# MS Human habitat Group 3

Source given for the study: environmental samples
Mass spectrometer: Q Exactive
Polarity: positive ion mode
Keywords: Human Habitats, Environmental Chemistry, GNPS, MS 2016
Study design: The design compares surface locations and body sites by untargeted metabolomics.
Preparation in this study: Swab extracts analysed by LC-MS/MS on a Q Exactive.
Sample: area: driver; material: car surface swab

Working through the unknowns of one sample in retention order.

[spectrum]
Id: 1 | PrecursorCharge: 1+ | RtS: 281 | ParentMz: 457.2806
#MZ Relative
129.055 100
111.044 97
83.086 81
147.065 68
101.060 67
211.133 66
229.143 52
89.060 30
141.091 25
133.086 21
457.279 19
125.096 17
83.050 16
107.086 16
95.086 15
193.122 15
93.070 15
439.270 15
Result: Neutral losses: H2O to 439.270. Ion formula probably C24H41O8+. A better scan would help confirm this. (p = 0.61)

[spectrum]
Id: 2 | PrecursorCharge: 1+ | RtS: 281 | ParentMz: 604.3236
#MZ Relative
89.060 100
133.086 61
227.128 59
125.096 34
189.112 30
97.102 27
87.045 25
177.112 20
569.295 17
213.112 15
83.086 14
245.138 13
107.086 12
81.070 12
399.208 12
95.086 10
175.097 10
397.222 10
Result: By mass alone: 107.086 C8H11+, 97.102 C7H13+, 89.060 C4H9O2+, 87.045 C4H7O2+, 83.086 C6H11+. No formula scored well. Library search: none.

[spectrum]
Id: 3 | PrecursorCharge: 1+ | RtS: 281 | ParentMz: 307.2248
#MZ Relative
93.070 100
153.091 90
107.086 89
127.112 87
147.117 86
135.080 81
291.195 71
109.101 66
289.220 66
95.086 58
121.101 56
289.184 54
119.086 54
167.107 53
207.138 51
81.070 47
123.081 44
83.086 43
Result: Ion formula probably C19H31O3+. A better scan would help confirm this. (p = 0.70)

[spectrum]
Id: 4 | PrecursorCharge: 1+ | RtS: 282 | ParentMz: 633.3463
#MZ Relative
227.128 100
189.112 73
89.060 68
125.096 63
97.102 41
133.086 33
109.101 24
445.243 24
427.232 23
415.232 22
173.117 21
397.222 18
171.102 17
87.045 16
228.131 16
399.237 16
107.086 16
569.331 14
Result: Neutral losses: CH2O2 + H2O to 569.331. Ion formula probably C31H53O13+. Another ion of the same compound would help confirm this. (p = 0.65)

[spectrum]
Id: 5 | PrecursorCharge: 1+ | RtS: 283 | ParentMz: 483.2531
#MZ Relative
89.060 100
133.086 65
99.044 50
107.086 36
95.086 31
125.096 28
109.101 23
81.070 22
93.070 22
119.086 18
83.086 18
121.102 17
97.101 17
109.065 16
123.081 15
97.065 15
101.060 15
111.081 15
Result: By mass alone: 109.101 C8H13+, 107.086 C8H11+, 99.044 C5H7O2+, 95.086 C7H11+, 89.060 C4H9O2+. No formula scored well. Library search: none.

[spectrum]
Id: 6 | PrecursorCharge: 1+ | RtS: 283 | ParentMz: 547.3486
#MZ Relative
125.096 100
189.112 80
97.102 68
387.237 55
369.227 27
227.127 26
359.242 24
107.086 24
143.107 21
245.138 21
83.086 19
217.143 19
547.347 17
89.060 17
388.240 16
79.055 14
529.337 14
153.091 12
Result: Neutral losses: H2O to 529.337. Likely formula C28H50O10 ([M+H]+, ion C28H51O10+). (p = 0.85)

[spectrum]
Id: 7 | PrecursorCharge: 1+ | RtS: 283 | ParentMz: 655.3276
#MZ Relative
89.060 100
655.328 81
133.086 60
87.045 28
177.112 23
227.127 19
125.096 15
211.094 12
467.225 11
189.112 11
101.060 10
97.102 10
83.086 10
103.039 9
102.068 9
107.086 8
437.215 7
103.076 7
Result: By mass alone: 125.096 C8H13O+, 101.060 C5H9O2+, 97.102 C7H13+, 89.060 C4H9O2+, 87.045 C4H7O2+. Formula candidates: C28H51N2O15+ 0.62. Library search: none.

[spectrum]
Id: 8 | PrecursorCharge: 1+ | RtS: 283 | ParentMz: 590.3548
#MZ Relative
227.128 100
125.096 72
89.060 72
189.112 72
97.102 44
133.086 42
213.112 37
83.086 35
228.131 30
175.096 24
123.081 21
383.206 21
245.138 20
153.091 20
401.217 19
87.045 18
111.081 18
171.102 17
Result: Ion formula probably C29H52NO11+. The call may need more than this one scan. (p = 0.61)
